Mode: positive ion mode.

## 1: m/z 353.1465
{"peaks": [[166.087,22],[172.076,15,"C11H10NO+"],[174.113,12,"C8H16NO3+"],[188.068,100,"C9H11NNaO2+"],[197.154,15],[231.073,13,"C10H12N2NaO3+"],[250.035,12],[273.085,12,"C14H13N2O4+"],[285.099,12],[351.106,14]]}
Annotation: Best ion formula, uncertain: C18H22N2NaO4+. Estimated probability 0.53. Retention 66 s.

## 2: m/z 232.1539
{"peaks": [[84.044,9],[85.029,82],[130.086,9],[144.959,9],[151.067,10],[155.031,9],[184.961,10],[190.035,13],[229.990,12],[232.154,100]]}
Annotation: Best ion formula, uncertain: C11H22NO4+. Retention 85 s.

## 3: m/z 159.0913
{"peaks": [[115.052,1],[117.055,5],[118.065,3,"C8H8N+"],[130.064,12,"C9H8N+"],[132.080,21,"C9H10N+"],[133.083,3],[141.052,1],[142.063,10],[142.970,1],[159.092,100,"precursor"]]}
Annotation: Composition C10H11N2+; not identified further. A better scan would help confirm this. Estimated probability 0.98. Retention 97 s.
Candidates, with the chance of each: 1,2,3,4-tetrahydropyrrolo[2,3-b]indole, c1ccc2c3c([nH]c2c1)NCC3 as [M+H]+ (0.17); 2-amino-1-(1H-indol-3-yl)ethanol, NCC(O)c1c[nH]c2ccccc12 as [M+H-H2O]+ (0.03); not listed (0.80)

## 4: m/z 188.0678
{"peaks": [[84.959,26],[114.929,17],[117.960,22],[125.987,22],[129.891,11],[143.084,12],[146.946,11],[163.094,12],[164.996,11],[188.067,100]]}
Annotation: Composition C9H11NNaO2+; not identified further. Another ion of the same compound would help confirm this. Much of the strong signal is not assigned to this ion. Retention 58 s.

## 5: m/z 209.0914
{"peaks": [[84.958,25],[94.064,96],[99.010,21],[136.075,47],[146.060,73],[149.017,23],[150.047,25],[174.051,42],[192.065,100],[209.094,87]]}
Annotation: Mass differences fit NH3 to 192.065. Small ions: 136.075 C8H10NO+, 94.064 C6H8N+. Retention 45 s.

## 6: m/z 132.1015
{"peaks": [[84.960,12],[86.096,100,"C5H12N+"],[103.054,25],[112.991,3],[132.102,34,"precursor"]]}
Annotation: Tentatively Leucine, CC(C)CC(N)C(=O)O or a related isomer (C6H13NO2, [M+H]+). Estimated probability 0.60. Retention 54 s.
Candidates for C6H13NO2 [M+H]+, with the chance of each: Leucine, CC(C)CC(N)C(=O)O (0.60); Isoleucine, CCC(C)C(N)C(=O)O (0.05); not listed (0.35)

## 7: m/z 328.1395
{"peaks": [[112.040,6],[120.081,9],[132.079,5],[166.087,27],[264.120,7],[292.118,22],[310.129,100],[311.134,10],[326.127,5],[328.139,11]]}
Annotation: Composition C15H22NO7+; not identified further. A better scan would help confirm this. Retention 79 s.

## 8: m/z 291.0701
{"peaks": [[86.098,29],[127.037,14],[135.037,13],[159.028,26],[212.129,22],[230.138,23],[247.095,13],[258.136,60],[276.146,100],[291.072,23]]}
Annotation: Best ion formula, uncertain: C10H12N4NaO5+. Much of the strong signal is not assigned to this ion. Retention 49 s.

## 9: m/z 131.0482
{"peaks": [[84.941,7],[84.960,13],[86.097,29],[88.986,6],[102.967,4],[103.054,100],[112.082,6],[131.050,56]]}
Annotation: Mass differences fit CO to 103.054. Small ions: 103.054 C8H7+. Retention 64 s.

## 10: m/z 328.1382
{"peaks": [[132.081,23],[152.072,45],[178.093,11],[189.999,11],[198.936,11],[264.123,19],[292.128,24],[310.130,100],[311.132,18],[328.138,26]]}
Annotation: Composition C15H22NO7+; not identified further. A better scan would help confirm this. Retention 76 s.

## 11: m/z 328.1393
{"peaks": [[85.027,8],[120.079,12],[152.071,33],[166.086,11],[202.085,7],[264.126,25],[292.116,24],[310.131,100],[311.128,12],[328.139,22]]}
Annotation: Best ion formula, uncertain: C15H22NO7+. Retention 77 s.

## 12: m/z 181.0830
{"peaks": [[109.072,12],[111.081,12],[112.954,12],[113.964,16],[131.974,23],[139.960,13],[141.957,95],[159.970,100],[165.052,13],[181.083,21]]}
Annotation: Likely inorganic or metal-containing ion. A better scan would help confirm this. Estimated probability 0.77. Retention 85 s.

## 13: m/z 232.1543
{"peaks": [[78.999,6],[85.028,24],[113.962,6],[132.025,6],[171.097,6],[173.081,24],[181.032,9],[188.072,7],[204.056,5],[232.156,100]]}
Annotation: Mass differences fit C3H9N to 173.081. Small ions: 85.028 C4H5O2+. Retention 87 s.

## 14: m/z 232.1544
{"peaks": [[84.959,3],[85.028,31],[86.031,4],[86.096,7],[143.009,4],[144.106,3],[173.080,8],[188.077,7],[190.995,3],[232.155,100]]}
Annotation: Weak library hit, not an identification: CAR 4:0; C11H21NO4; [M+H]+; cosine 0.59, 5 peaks. Candidate ion formulas, none certain: C11H22NO4+ (score 0.11, explains 31%). Mass differences fit C3H9N to 173.080, C6H10O4 to 86.096. Small ions: 86.096 C5H12N+, 85.028 C4H5O2+. Retention 91 s.

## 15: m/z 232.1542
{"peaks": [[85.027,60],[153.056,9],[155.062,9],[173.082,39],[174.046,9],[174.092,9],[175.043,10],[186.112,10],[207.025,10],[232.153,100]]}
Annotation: Composition C11H22NO4+; not identified further. Retention 86 s.

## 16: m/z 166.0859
{"peaks": [[79.051,4],[84.959,10],[88.871,4],[107.083,4],[111.033,4],[112.032,4],[119.065,6],[120.080,100,"C8H10N+"],[121.083,18],[166.085,82,"precursor"]]}
Annotation: Composition C9H12NO2+; not identified further. Estimated probability 1.00. Retention 90 s.
Candidates, with the chance of each: Cinnamic acid, O=C(O)C=Cc1ccccc1 as [M+NH4]+ (0.30); Phenylalanine, NC(Cc1ccccc1)C(=O)O as [M+H]+ (0.08); not listed (0.62)

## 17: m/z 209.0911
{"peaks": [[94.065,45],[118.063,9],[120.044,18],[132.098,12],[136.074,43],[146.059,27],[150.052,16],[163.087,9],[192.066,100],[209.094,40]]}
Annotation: Composition C10H13N2O3+; not identified further. A better scan would help confirm this. Retention 46 s.

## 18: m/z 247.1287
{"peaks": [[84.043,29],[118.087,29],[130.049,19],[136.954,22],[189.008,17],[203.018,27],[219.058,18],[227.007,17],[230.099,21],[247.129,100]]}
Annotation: Composition C10H19N2O5+; not identified further. A better scan would help confirm this. Retention 74 s.

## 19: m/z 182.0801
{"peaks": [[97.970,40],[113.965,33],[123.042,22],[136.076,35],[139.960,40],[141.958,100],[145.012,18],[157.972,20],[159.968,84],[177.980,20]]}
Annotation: Small ions: 136.076 C8H10NO+. Retention 52 s.

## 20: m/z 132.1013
{"peaks": [[84.961,4],[86.095,100,"C5H12N+"],[87.044,4,"C4H7O2+"],[102.048,6],[102.971,4],[103.054,79],[104.055,11],[132.102,57,"precursor"]]}
Annotation: Tentatively Leucine, CC(C)CC(N)C(=O)O or a related isomer (C6H13NO2, [M+H]+). Estimated probability 0.57. Retention 56 s.
Candidates for C6H13NO2 [M+H]+, with the chance of each: Leucine, CC(C)CC(N)C(=O)O (0.57); not listed (0.43)

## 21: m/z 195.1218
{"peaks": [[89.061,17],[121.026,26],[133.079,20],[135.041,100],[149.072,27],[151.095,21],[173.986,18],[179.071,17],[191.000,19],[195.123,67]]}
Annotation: Best ion formula, uncertain: C8H19O5+. Possibly formed in the source. Much of the strong signal is not assigned to this ion. Retention 93 s.

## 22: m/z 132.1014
{"peaks": [[84.959,8],[86.031,3],[86.096,100,"C5H12N+"],[102.090,3],[103.054,73],[104.061,4],[122.921,4],[132.102,65,"precursor"]]}
Annotation: Tentatively Leucine, CC(C)CC(N)C(=O)O or a related isomer (C6H13NO2, [M+H]+). Estimated probability 0.60. Retention 60 s.
Candidates for C6H13NO2 [M+H]+, with the chance of each: Leucine, CC(C)CC(N)C(=O)O (0.60); Isoleucine, CCC(C)C(N)C(=O)O (0.05); not listed (0.35)

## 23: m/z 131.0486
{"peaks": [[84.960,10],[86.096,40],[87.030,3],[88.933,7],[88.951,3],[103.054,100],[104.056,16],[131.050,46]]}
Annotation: Mass differences fit CO to 103.054. Small ions: 103.054 C8H7+. Retention 62 s.

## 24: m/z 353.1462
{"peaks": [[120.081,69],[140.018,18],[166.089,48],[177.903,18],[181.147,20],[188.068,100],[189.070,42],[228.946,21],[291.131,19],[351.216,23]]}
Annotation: Best ion formula, uncertain: C18H22N2NaO4+. A better scan would help confirm this. Retention 67 s.

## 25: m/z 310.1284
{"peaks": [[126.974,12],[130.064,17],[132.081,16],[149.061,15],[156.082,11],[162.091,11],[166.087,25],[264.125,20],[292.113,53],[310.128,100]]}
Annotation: Composition C15H20NO6+; not identified further. A better scan would help confirm this. Retention 85 s.

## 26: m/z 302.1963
{"peaks": [[95.086,4],[102.092,45,"C5H12NO+"],[120.076,5],[123.115,21,"C9H15+"],[188.068,10],[205.098,13],[220.133,5,"C13H18NO2+"],[253.133,4],[283.108,4],[302.196,100,"precursor"]]}
Annotation: Best ion formula, uncertain: C15H28NO5+. Estimated probability 0.79. Retention 94 s.
Candidates for C15H27NO5 [M+H]+, with the chance of each: CCON1C(C)(C)CC(OC(=O)CCC(=O)O)CC1(C)C (0.08); CC1(C)CC(OC(=O)CCC(=O)O)CC(C)(C)N1CCO (0.03); not listed (0.89)

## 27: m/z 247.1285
{"peaks": [[84.044,57,"C4H6NO+"],[84.960,8],[118.085,100,"C5H12NO2+"],[130.048,13,"C5H8NO3+"],[166.086,11,"C9H12NO2+"],[179.028,19],[184.088,11],[229.121,11],[230.099,11],[247.127,83,"precursor"]]}
Annotation: Best ion formula, uncertain: C10H19N2O5+. Estimated probability 0.61. Retention 71 s.
Candidates for C10H18N2O5 [M+H]+, with the chance of each: gamma-glutamylvaline, CC(C)C(NC(=O)CCC(N)C(=O)O)C(=O)O (0.32); 2-amino-5-[[(1S)-1-carboxybutyl]amino]-5-oxopentanoic acid, CCCC(NC(=O)CCC(N)C(=O)O)C(=O)O (0.14); not listed (0.54)

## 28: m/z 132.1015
{"peaks": [[86.095,100,"C5H12N+"],[87.092,3],[87.105,6],[103.054,57],[114.088,3],[132.101,55,"precursor"]]}
Annotation: Tentatively Leucine, CC(C)CC(N)C(=O)O or a related isomer (C6H13NO2, [M+H]+). Estimated probability 0.60. Retention 55 s.
Candidates for C6H13NO2 [M+H]+, with the chance of each: Leucine, CC(C)CC(N)C(=O)O (0.60); Isoleucine, CCC(C)C(N)C(=O)O (0.05); not listed (0.35)

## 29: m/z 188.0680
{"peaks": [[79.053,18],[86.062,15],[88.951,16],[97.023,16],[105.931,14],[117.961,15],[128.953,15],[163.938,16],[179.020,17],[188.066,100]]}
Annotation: Composition C9H11NNaO2+; not identified further. Another ion of the same compound would help confirm this. Much of the strong signal is not assigned to this ion. Retention 55 s.

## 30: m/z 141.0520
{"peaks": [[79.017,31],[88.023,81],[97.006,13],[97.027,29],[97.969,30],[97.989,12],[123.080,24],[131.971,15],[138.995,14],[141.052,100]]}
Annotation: Unassigned. Retention 81 s.

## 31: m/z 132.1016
{"peaks": [[84.959,9],[86.096,100,"C5H12N+"],[87.025,3],[103.055,10],[132.101,66,"precursor"]]}
Annotation: Tentatively Leucine, CC(C)CC(N)C(=O)O or a related isomer (C6H13NO2, [M+H]+). Class: Carboxylic acids and derivatives. A better scan would help confirm this. Estimated probability 0.56. Retention 53 s.
Candidates for C6H13NO2 [M+H]+, with the chance of each: Leucine, CC(C)CC(N)C(=O)O (0.56); Isoleucine, CCC(C)C(N)C(=O)O (0.05); not listed (0.39)

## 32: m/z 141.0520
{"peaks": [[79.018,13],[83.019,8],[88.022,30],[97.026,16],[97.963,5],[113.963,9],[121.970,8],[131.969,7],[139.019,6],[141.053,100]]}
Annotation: Not annotated. Retention 79 s.

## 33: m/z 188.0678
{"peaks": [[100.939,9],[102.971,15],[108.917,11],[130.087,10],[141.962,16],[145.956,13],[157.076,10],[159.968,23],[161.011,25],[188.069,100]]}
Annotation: Not annotated. Retention 56 s.

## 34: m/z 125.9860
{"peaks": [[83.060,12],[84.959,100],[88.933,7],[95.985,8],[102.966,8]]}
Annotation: Likely inorganic or metal-containing ion. Estimated probability 0.65. Retention 46 s.

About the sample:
Species: Homo sapiens
Acquired on: maXis 4G
Preparation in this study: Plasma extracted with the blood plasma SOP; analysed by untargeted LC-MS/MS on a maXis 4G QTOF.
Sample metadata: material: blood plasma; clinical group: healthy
Dataset: Nobel twin study blood plasma
Keywords: blood, serum, twins, NAFLD, Cirrhosis
Repository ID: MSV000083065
